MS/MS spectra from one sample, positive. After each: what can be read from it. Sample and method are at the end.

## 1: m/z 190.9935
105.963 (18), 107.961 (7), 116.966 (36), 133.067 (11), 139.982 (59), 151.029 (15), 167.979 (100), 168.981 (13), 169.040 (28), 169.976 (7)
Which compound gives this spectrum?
Likely inorganic or metal-containing ion. It comes off at 0.7 min.

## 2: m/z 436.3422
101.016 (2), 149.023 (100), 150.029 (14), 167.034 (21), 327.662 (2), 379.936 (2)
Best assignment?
C26H46NO4+; most likely C26H42O4 as [M+NH4]+. No structure assigned. It comes off at 0.7 min.
Fragment ions: 149.023 C8H5O3+; 167.034 C8H7O4+
Ranked candidates for C26H42O4 [M+NH4]+: Dinonyl phthalate, CCCCCCCCCOC(=O)c1ccccc1C(=O)OCCCCCCCCC 0.10; dinonan-2-yl benzene-1,3-dicarboxylate, CCCCCCCC(C)OC(=O)c1cccc(C(=O)OC(C)CCCCCCC)c1 0.03; Di(2,6-dimethyl-4-heptyl) phthalate, CC(C)CC(CC(C)C)OC(=O)c1ccccc1C(=O)OC(CC(C)C)CC(C)C 0.03; other 0.84

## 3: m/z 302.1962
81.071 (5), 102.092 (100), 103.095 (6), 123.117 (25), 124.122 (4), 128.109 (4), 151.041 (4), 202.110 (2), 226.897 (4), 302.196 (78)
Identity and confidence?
Tentatively CC1(C)CC(OC(=O)CCC(=O)O)CC(C)(C)N1CCO (C15H27NO5, [M+H]+). It comes off at 0.8 min.
Fragment ions: 81.071 C6H9+; 102.092 C5H12NO+; 123.117 C9H15+; 302.196 C15H28NO5+ (precursor)
Ranked candidates for C15H27NO5 [M+H]+: CC1(C)CC(OC(=O)CCC(=O)O)CC(C)(C)N1CCO 0.66; CC1(C)CC(O)CC(C)(C)N1CCOC(=O)CCC(=O)O 0.05; CCON1C(C)(C)CC(OC(=O)CCC(=O)O)CC1(C)C 0.04; CC(O)N1C(C)(C)CC(OC(=O)CCC(=O)O)CC1(C)C 0.03; other 0.22

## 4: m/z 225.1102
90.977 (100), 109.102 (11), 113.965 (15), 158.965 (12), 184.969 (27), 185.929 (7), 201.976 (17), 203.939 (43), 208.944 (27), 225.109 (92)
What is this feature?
Ion formula probably C10H18NaO4+. This scan alone may not settle the call. Some main peaks are unassigned, so the spectrum may be mixed. It comes off at 0.8 min.

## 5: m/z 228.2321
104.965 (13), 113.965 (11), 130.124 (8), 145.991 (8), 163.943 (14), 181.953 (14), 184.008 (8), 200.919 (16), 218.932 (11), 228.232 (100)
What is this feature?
Ion formula probably C14H30NO+. This scan alone may not settle the call. It comes off at 0.8 min.

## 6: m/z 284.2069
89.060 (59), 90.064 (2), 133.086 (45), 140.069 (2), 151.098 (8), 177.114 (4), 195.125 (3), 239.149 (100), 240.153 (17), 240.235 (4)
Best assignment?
Tentatively 3,6,9,12,15-Pentaoxaheptadecan-1-ol, CCOCCOCCOCCOCCOCCO (C12H26O6, [M+NH4]+). It comes off at 0.8 min.
Fragment ions: 89.060 C4H9O2+; 133.086 C6H13O3+; 239.149 C10H23O6+ (C2H7N lost)
Ranked candidates for C12H26O6 [M+NH4]+: 3,6,9,12,15-Pentaoxaheptadecan-1-ol, CCOCCOCCOCCOCCOCCO 0.54; other 0.46

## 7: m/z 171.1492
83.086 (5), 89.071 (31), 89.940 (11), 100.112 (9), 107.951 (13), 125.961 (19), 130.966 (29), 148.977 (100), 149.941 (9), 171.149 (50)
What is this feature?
Ion formula probably C9H19N2O+. This scan alone may not settle the call. Some main peaks are unassigned, so the spectrum may be mixed. It comes off at 0.9 min.

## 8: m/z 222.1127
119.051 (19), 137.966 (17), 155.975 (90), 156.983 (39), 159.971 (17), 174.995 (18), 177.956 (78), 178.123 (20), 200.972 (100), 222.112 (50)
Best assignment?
The ion is C12H16NO3+. This scan alone may not settle the call. Some main peaks are unassigned, so the spectrum may be mixed. It comes off at 0.9 min.

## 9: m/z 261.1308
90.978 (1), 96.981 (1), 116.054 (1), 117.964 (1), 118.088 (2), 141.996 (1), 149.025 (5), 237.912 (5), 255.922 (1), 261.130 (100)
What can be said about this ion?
Likely inorganic or metal-containing ion. This scan alone may not settle the call. It comes off at 0.9 min.

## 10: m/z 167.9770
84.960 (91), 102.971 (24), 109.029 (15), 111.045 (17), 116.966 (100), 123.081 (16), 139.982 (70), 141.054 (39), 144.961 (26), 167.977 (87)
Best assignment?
Likely inorganic or metal-containing ion. It comes off at 0.9 min.

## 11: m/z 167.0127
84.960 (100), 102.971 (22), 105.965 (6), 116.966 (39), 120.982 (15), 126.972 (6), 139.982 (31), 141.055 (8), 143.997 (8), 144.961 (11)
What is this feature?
Likely inorganic or metal-containing ion. It comes off at 0.9 min.

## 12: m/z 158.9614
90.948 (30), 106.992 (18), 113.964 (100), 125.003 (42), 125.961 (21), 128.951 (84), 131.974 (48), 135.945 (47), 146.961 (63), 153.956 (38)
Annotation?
Likely inorganic or metal-containing ion. It comes off at 0.9 min.

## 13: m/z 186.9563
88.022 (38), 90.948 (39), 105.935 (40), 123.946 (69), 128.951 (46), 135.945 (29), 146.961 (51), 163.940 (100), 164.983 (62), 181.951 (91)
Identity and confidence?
Likely inorganic or metal-containing ion. It comes off at 0.9 min.

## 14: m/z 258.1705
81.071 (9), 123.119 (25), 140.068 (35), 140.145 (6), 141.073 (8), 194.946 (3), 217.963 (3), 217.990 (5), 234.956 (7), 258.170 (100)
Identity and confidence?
Ion formula probably C13H24NO4+. This scan alone may not settle the call. It comes off at 1.0 min.

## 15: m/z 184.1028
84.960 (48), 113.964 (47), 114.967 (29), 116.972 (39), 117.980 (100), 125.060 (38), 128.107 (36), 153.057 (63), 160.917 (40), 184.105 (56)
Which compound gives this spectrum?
No confident match or formula. It comes off at 1.0 min.

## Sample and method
Listed for the study as a whole: Homo sapiens, environmental samples
MS platform: Orbitrap (Q-Exactive)
Preparation in this study: Swab samples analysed by untargeted LC-MS/MS on a Q-Exactive Orbitrap.
Study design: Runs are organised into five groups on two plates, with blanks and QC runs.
Material: swab
Repository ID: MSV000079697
